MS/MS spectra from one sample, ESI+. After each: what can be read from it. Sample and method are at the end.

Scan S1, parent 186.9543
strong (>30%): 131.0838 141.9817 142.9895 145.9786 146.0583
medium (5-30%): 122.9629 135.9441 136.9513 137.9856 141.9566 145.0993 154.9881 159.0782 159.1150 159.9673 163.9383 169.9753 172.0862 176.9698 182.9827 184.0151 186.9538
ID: Reads as inorganic or metal-containing ion. Confidence 0.80. Retention 8.8 min.

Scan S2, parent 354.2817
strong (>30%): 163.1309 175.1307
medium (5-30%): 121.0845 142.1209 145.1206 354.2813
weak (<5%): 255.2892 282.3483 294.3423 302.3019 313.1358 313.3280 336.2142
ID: Small ions: 163.1309 C8H19O3+, 145.1206 C8H17O2+, 142.1209 C8H16NO+, 121.0845 C5H13O3+. Retention 8.8 min.

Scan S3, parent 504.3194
strong (>30%): 375.1674 [C21H28O4P+] 431.2296 [C25H36O4P+] 487.2914 [C29H44O4P+]
medium (5-30%): 148.0354 148.0469 319.1059 [C17H20O4P+] 504.3174 [C29H47NO4P+ (precursor)]
weak (<5%): 140.9040 148.0186 148.0241 148.0294 148.0414 148.0526 171.8923 356.8265 370.3357 394.9382 412.7072 422.2909 432.2944
ID: Tentatively CC(C)(C)c1cc2c(c(C(C)(C)C)c1)OP(=O)(O)Oc1c(cc(C(C)(C)C)cc1C(C)(C)C)C2 (C29H43O4P, [M+NH4]+). Confidence 0.60. Retention 8.9 min.
Ranked candidates for C29H43O4P [M+NH4]+: CC(C)(C)c1cc2c(c(C(C)(C)C)c1)OP(=O)(O)Oc1c(cc(C(C)(C)C)cc1C(C)(C)C)C2 (0.60); other (0.40)

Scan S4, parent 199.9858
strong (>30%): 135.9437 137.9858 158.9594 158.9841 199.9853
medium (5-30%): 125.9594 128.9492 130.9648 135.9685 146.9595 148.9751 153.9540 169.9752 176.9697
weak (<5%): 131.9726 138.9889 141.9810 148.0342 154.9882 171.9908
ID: Reads as inorganic or metal-containing ion. Confidence 0.80. Retention 8.9 min.

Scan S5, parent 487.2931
strong (>30%): 319.1054 [C17H20O4P+] 375.1674 [C21H28O4P+] 431.2297 [C25H36O4P+]
medium (5-30%): 148.0372 263.0435 [C13H12O4P+] 487.2874 [C29H44O4P+ (precursor)]
weak (<5%): 148.0200 148.0257 148.0309 148.0429 148.0483 148.0540 375.1388 416.1935
ID: Tentatively CC(C)(C)c1cc2c(c(C(C)(C)C)c1)OP(=O)(O)Oc1c(cc(C(C)(C)C)cc1C(C)(C)C)C2 (C29H43O4P, [M+H]+). Likely class: Organic phosphoric acids and derivatives. Confidence 0.53. Retention 9.1 min.
Ranked candidates for C29H43O4P [M+H]+: CC(C)(C)c1cc2c(c(C(C)(C)C)c1)OP(=O)(O)Oc1c(cc(C(C)(C)C)cc1C(C)(C)C)C2 (0.53); CC(C)(C)c1ccc2c(C(C)(C)C)c1Cc1c(C(C)(C)C)ccc(c1C(C)(C)C)OP(=O)(O)O2 (0.04); COP1(=O)Oc2c(cc(C(C)(C)C)cc2C(C)(C)C)-c2cc(C(C)(C)C)cc(C(C)(C)C)c2O1 (0.04); CC(C)(C)c1cc2c(c(C(C)(C)C)c1)Cc1c(cc(C(C)(C)C)cc1C(C)(C)C)OP(=O)(O)O2 (0.04); other (0.35)

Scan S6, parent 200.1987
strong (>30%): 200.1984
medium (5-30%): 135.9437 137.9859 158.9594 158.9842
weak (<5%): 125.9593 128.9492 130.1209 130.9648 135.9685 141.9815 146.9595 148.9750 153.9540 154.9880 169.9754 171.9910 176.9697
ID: Tentative composition C12H26NO+. The call may need more than this one scan. Retention 9.2 min.

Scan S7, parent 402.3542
strong (>30%): 283.2596 [C18H35O2+] 402.3532 [C23H48NO4+ (precursor)]
medium (5-30%): 148.0342
weak (<5%): 148.0229 148.0288 148.0406 148.0460 148.0516 148.0570 187.2380 328.7961 361.1574 371.8447
ID: Tentative composition C23H48NO4+. Confidence 0.61. Retention 9.2 min.

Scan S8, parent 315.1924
strong (>30%): 187.1095 [C13H15O+] 315.1915 [C20H27O3+ (precursor)]
medium (5-30%): 131.0841 [C10H11+] 133.0995 [C10H13+] 154.1714 181.0644 189.1544 199.1089 [C14H15O+] 209.1302 [C16H17+] 213.1250 [C15H17O+] 227.1412 [C16H19O+] 230.8753 256.1834 266.9176 269.1865 [C19H25O+] 273.9146 274.1021 287.9872 297.1246 301.6977 302.0486
weak (<5%): 135.0786 [C9H11O+]
ID: Tentatively CC(C)c1ccc2c(c1)C(=O)CC1C(C)(C(=O)O)CCCC21C (C20H26O3, [M+H]+). Confidence 0.52. Retention 9.3 min.
Ranked candidates for C20H26O3 [M+H]+: CC(C)c1ccc2c(c1)C(=O)CC1C(C)(C(=O)O)CCCC21C (0.52); 12-Oxograndiflorenic acid, C=C1CC23CCC4C(C)(C(=O)O)CCCC4(C)C2=CC(=O)C1C3 (0.04); other (0.44)

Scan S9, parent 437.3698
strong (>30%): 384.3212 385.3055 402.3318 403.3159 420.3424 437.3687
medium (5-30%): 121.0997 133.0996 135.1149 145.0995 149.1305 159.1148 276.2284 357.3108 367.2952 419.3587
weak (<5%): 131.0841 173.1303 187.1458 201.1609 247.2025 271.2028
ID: Formula candidates: C26H49N2O3+, score 0.95. The first would be C26H48N2O3 as [M+H]+. If C26H49N2O3+: main product ions: 420.3424 C26H46NO3+, 419.3587 C26H47N2O2+, 402.3318 C26H44NO2+, 384.3212 C26H42NO+, 357.3108 C25H41O+, 276.2284 C18H30NO+, 247.2025 C17H27O+, 173.1303 C13H17+, 159.1148 C12H15+, 149.1305 C11H17+, 145.0995 C11H13+, 135.1149 C10H15+, 133.0996 C10H13+, 121.0997 C9H13+. Mass differences fit NH3 to 420.3424, H2O to 419.3587, H2O + NH3 to 402.3318. Retention 9.3 min.

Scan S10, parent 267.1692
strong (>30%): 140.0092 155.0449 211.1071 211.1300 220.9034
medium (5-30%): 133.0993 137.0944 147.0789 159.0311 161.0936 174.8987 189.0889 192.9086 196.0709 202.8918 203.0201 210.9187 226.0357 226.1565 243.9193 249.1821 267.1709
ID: Tentatively Tributyl phosphate, CCCCOP(=O)(OCCCC)OCCCC or a related isomer (C12H27O4P, [M+H]+). Retention 9.4 min.

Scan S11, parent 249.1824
strong (>30%): 193.1199 [C12H17O2+] 249.1817 [C16H25O2+ (precursor)]
medium (5-30%): 133.0995 [C10H13+] 137.0580 [C8H9O2+] 143.9947 161.0939 [C11H13O+] 167.0110
weak (<5%): 125.9846 133.0626 [C9H9O+] 135.1151 [C10H15+] 147.0788 [C10H11O+] 147.1149 [C11H15+] 149.1309 [C11H17+] 159.1147 [C12H15+] 161.0581 161.1294 189.0521 189.0880 203.1773 [C15H23+] 231.1102 231.1718 [C16H23O+] 231.2083
ID: Ion C16H25O2+, likely [M+H]+ of C16H24O2; structure open. Confidence 0.77. Retention 9.5 min.

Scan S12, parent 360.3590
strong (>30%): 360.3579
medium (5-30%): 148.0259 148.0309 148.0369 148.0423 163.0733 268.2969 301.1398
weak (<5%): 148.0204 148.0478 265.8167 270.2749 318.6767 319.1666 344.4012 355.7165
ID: Tentative composition C25H46N+. Retention 9.6 min.

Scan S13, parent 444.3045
strong (>30%): 199.0705 [C6H16O5P+] 299.1582 [C12H28O6P+] 399.2459 [C18H40O7P+]
medium (5-30%): 121.0076 158.8667 165.0886 [C10H13O2+] 177.1502 193.0345 199.1670 [C12H23O2+] 236.0733 255.2284 315.1768 369.1496 383.0550 399.2755 404.7406 409.2430 427.3006 434.9953 444.2991 [C20H47NO7P+ (precursor)]
weak (<5%): 122.1514
ID: Ion C20H47NO7P+, likely [M+NH4]+ of C20H43O7P; structure open. This scan alone may not settle the call. Confidence 0.79. Retention 9.7 min.

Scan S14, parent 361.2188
strong (>30%): 129.0167 [C5H5O4+] 185.0786 [C9H13O4+]
medium (5-30%): 139.0009 157.0112 [C6H5O5+] 259.1508 [C13H23O5+]
ID: [M+H]+ of C18H32O7, probably Tributyl citrate, CCCCOC(=O)CC(O)(CC(=O)OCCCC)C(=O)OCCCC. Likely class: Carboxylic acids and derivatives. Confidence 0.82. Retention 9.8 min.
Ranked candidates for C18H32O7 [M+H]+: Tributyl citrate, CCCCOC(=O)CC(O)(CC(=O)OCCCC)C(=O)OCCCC (0.82); tris(2-methylpropyl) 2-hydroxypropane-1,2,3-tricarboxylate, CC(C)COC(=O)CC(O)(CC(=O)OCC(C)C)C(=O)OCC(C)C (0.05); other (0.13)

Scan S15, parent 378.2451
strong (>30%): 129.0166 [C5H5O4+] 185.0785 [C9H13O4+]
medium (5-30%): 157.0111 [C6H5O5+] 259.1510 [C13H23O5+]
weak (<5%): 139.0007 213.0728 349.9412
ID: [M+NH4]+ of C18H32O7, probably Tributyl citrate, CCCCOC(=O)CC(O)(CC(=O)OCCCC)C(=O)OCCCC. Likely class: Carboxylic acids and derivatives. Confidence 0.71. Retention 9.8 min.
Ranked candidates for C18H32O7 [M+NH4]+: Tributyl citrate, CCCCOC(=O)CC(O)(CC(=O)OCCCC)C(=O)OCCCC (0.71); tris(2-methylpropyl) 2-hydroxypropane-1,2,3-tricarboxylate, CC(C)COC(=O)CC(O)(CC(=O)OCC(C)C)C(=O)OCC(C)C (0.05); dibutyl 2-(1-butylperoxyethenyl)-2-hydroxybutanedioate, C=C(OOCCCC)C(O)(CC(=O)OCCCC)C(=O)OCCCC (0.03); other (0.21)

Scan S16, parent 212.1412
strong (>30%): 212.1407 [C15H18N+ (precursor)]
medium (5-30%): 120.0794 [C8H10N+] 170.0943 [C12H12N+]
weak (<5%): 134.0948 [C9H12N+] 135.1027 [C9H13N+•] 169.0866 [C12H11N+•] 196.1096 [C14H14N+] 197.1178
ID: Tentatively N-phenyl-4-propan-2-ylaniline, CC(C)c1ccc(Nc2ccccc2)cc1 (C15H17N, [M+H]+). Likely class: Benzene and substituted derivatives. Confidence 0.68. Retention 9.9 min.
Ranked candidates for C15H17N [M+H]+: N-phenyl-4-propan-2-ylaniline, CC(C)c1ccc(Nc2ccccc2)cc1 (0.68); other (0.32)

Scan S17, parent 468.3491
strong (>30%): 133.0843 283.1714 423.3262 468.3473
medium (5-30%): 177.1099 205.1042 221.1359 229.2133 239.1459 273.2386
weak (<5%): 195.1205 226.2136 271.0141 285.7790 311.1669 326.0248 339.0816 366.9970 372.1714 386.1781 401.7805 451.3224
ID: Formula candidates: C23H50NO8+, score 0.51. If C23H50NO8+: main product ions: 451.3224 C23H47O8+, 423.3262 C22H47O7+, 311.1669 C13H27O8+, 283.1714 C12H27O7+, 273.2386 C16H33O3+, 239.1459 C10H23O6+, 229.2133 C14H29O2+, 226.2136 C14H28NO+, 221.1359 C10H21O5+, 205.1042 C9H17O5+, 177.1099 C8H17O4+, 133.0843 C6H13O3+. Mass differences fit CH3NO to 423.3262. Retention 9.9 min.

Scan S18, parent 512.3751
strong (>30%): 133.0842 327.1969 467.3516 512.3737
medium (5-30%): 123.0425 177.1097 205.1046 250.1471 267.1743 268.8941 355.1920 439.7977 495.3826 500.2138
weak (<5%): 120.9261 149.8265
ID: Formula candidates: C25H54NO9+, score 0.29. Small ions: 133.0842 C6H13O3+, 123.0425 C7H7O2+. Retention 9.9 min.

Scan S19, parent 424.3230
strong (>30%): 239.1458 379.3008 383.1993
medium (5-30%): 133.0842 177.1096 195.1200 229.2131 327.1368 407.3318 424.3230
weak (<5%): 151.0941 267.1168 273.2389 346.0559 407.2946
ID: Mass differences fit CH3NO to 379.3008. Small ions: 133.0842 C6H13O3+. Retention 9.9 min.

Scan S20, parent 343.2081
strong (>30%): 139.0009 157.0112 [C6H5O5+]
medium (5-30%): 213.0730 [C10H13O5+]
weak (<5%): 198.0377 240.2297 293.1095
ID: Tentatively tributyl (Z)-prop-1-ene-1,2,3-tricarboxylate, CCCCOC(=O)C=C(CC(=O)OCCCC)C(=O)OCCCC or a related isomer (C18H30O6, [M+H]+). Confidence 0.52. Retention 10.0 min.

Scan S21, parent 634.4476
strong (>30%): 133.0843 [C6H13O3+] 177.1099 [C8H17O4+] 247.2024 [C17H27O+] 291.2283 [C19H31O2+] 617.4191 [C33H61O10+] 634.4464 [C33H64NO10+ (precursor)]
medium (5-30%): 121.0633 [C8H9O+] 131.0684 [C6H11O3+] 147.0786 [C10H11O+] 148.0359 165.0889 [C10H13O2+] 175.0942 [C8H15O4+] 191.1041 [C12H15O2+] 209.1145 [C12H17O3+] 221.1358 [C10H21O5+] 235.1296 [C14H19O3+] 273.2178 [C19H29O+] 335.2536 [C21H35O3+] 491.2805 [C24H43O10+]
weak (<5%): 130.0845 148.0297 148.0421
ID: Tentatively Nonoxynol-9, CCCCCCCCCc1ccc(OCCOCCOCCOCCOCCOCCOCCOCCOCCO)cc1 (C33H60O10, [M+NH4]+). Likely class: Phenol ethers. Confidence 0.51. Retention 10.1 min.
Ranked candidates for C33H60O10 [M+NH4]+: Nonoxynol-9, CCCCCCCCCc1ccc(OCCOCCOCCOCCOCCOCCOCCOCCOCCO)cc1 (0.51); CCC(C)CCC(CC)c1ccc(OCCOCCOCCOCCOCCOCCOCCOCCOCCO)cc1 (0.07); CCC(C)CC(C)(CC)c1ccc(OCCOCCOCCOCCOCCOCCOCCOCCOCCO)cc1 (0.06); CCCCCCC(C)(C)c1ccc(OCCOCCOCCOCCOCCOCCOCCOCCOCCO)cc1 (0.05); other (0.31)

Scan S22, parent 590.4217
strong (>30%): 133.0843 247.2025 [C17H27O+] 291.2283 [C19H31O2+] 573.3932 [C31H57O9+] 590.4201 [C31H60NO9+ (precursor)]
medium (5-30%): 121.0633 [C8H9O+] 147.0787 [C10H11O+] 165.0889 [C10H13O2+] 177.1099 209.1145 [C12H17O3+] 221.1358 273.2181 [C19H29O+] 335.2541 447.2533 [C22H39O9+]
weak (<5%): 130.0844 131.0685 149.0943 [C10H13O+] 163.1094 175.0945 191.1042 283.1707 529.3680
ID: Tentatively CCCCCCCCCc1ccc(OCCOCCOCCOCCOCCOCCOCCOCCO)cc1 or a related isomer (C31H56O9, [M+NH4]+). Likely class: Benzene and substituted derivatives. Confidence 0.52. Retention 10.1 min.
Ranked candidates for C31H56O9 [M+NH4]+: CCCCCCC(C)(C)c1ccc(OCCOCCOCCOCCOCCOCCOCCOCCO)cc1 (0.19); CCCCCCCCCc1ccc(OCCOCCOCCOCCOCCOCCOCCOCCO)cc1 (0.19); other (0.62)

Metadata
Acquired on: Orbitrap Fusion
Method: positive mode MS2, Orbitrap Fusion
Run type: blank
Data set: DOM Interlab-LCMS 2021 - lab20
Tags: DOM, Inter-Lab study
MassIVE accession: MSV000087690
